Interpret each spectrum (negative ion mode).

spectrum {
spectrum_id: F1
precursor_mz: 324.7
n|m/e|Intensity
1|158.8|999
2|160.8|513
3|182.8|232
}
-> Likely inorganic or metal-containing ion. A better scan would help confirm this. RT 288 s.

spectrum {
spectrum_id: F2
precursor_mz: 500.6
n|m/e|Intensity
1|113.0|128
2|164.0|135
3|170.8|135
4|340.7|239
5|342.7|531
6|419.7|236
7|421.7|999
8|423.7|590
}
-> Likely inorganic or metal-containing ion. A better scan would help confirm this. RT 317 s.

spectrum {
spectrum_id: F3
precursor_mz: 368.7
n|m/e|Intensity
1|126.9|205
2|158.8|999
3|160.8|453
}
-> Likely inorganic or metal-containing ion. A better scan would help confirm this. RT 304 s.

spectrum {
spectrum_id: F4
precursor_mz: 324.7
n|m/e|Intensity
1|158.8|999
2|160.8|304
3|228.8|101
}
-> Likely inorganic or metal-containing ion. A better scan would help confirm this. RT 291 s.

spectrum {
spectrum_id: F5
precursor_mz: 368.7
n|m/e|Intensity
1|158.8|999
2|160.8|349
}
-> Likely inorganic or metal-containing ion. A better scan would help confirm this. RT 310 s.

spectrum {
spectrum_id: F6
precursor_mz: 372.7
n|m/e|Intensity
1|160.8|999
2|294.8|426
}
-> Likely inorganic or metal-containing ion. A better scan would help confirm this. RT 284 s.

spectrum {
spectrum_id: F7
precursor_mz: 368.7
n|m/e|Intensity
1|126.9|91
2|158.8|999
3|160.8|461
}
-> Likely inorganic or metal-containing ion. A better scan would help confirm this. RT 316 s.

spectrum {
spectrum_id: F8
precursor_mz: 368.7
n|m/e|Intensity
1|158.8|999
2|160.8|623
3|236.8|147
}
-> Likely inorganic or metal-containing ion. A better scan would help confirm this. RT 306 s.

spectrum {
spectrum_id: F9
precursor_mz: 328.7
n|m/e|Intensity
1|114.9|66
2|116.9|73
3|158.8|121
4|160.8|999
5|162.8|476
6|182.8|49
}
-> Likely inorganic or metal-containing ion. A better scan would help confirm this. RT 294 s.

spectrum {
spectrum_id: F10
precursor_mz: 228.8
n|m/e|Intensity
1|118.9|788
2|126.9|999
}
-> Likely inorganic or metal-containing ion. A better scan would help confirm this. RT 306 s.

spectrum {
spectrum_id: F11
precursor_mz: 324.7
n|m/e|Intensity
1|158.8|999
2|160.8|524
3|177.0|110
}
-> Likely inorganic or metal-containing ion. A better scan would help confirm this. RT 294 s.

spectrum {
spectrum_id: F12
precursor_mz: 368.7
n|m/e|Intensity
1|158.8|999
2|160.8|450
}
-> Likely inorganic or metal-containing ion. A better scan would help confirm this. RT 301 s.

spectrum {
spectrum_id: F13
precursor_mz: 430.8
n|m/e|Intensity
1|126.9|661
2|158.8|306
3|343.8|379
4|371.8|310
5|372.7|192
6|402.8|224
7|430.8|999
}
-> Likely inorganic or metal-containing ion. A better scan would help confirm this. RT 300 s.

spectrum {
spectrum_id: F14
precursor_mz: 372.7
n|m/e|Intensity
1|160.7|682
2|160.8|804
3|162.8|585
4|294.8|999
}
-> Likely inorganic or metal-containing ion. A better scan would help confirm this. RT 286 s.

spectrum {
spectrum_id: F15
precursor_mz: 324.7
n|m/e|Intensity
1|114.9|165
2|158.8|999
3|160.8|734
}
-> Likely inorganic or metal-containing ion. A better scan would help confirm this. RT 287 s.

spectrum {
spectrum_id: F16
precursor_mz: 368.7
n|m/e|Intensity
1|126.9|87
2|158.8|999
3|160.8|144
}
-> Likely inorganic or metal-containing ion. A better scan would help confirm this. RT 315 s.

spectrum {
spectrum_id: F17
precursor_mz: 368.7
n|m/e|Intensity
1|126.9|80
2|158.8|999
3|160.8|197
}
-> Likely inorganic or metal-containing ion. A better scan would help confirm this. RT 309 s.

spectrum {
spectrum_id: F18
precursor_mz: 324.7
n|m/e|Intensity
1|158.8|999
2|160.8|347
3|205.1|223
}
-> Likely inorganic or metal-containing ion. A better scan would help confirm this. RT 296 s.

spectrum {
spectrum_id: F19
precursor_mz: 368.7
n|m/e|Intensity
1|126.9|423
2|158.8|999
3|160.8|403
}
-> Likely inorganic or metal-containing ion. A better scan would help confirm this. RT 303 s.

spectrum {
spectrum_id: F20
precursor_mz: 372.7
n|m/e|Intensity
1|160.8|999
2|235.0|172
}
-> Likely inorganic or metal-containing ion. A better scan would help confirm this. RT 285 s.

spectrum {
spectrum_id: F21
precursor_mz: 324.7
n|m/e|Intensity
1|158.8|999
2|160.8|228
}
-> Likely inorganic or metal-containing ion. A better scan would help confirm this. RT 285 s.

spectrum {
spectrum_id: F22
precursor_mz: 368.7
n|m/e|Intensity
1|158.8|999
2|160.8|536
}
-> Likely inorganic or metal-containing ion. A better scan would help confirm this. RT 313 s.

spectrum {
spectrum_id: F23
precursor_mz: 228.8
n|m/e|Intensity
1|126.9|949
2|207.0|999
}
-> Likely inorganic or metal-containing ion. A better scan would help confirm this. RT 307 s.

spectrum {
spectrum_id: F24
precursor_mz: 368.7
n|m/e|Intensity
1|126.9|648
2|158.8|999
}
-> Likely inorganic or metal-containing ion. A better scan would help confirm this. RT 297 s.

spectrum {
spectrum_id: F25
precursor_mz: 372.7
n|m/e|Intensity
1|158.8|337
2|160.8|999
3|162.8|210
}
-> Likely inorganic or metal-containing ion. A better scan would help confirm this. RT 312 s.

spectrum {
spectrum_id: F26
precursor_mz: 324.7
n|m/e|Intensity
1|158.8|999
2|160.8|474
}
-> Likely inorganic or metal-containing ion. A better scan would help confirm this. RT 293 s.

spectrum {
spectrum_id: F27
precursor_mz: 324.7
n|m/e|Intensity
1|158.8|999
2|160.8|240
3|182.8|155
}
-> Likely inorganic or metal-containing ion. A better scan would help confirm this. RT 290 s.

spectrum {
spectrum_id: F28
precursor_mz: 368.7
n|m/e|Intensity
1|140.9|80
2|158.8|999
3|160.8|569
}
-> Likely inorganic or metal-containing ion. A better scan would help confirm this. RT 312 s.

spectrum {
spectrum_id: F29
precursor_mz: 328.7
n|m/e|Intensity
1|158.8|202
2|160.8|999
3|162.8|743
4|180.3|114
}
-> Likely inorganic or metal-containing ion. A better scan would help confirm this. RT 285 s.

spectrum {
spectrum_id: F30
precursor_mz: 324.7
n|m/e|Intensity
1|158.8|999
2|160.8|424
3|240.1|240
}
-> Likely inorganic or metal-containing ion. A better scan would help confirm this. RT 297 s.

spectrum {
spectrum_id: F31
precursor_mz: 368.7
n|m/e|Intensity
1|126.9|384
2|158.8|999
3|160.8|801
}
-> Likely inorganic or metal-containing ion. A better scan would help confirm this. RT 300 s.

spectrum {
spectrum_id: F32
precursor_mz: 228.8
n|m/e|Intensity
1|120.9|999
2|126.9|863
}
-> Likely inorganic or metal-containing ion. A better scan would help confirm this. RT 315 s.

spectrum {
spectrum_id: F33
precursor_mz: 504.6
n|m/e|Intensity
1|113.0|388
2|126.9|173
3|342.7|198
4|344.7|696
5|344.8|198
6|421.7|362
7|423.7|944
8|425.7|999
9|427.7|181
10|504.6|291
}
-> Likely inorganic or metal-containing ion. A better scan would help confirm this. RT 317 s.

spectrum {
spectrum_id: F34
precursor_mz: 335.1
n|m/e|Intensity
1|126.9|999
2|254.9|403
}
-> Likely inorganic or metal-containing ion. A better scan would help confirm this. RT 311 s.

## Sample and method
Source: Asparagopsis taxiformis
Mass spectrometer: Bruker timsTOF
Run details: sampling year: 2022; material: gametophyte thalli; time: Fall; fractiontype: D'; chromatography: Reversed phase; Phenomenex Kinetex C18 (50 x 2.1mm,1.7um)
Dataset: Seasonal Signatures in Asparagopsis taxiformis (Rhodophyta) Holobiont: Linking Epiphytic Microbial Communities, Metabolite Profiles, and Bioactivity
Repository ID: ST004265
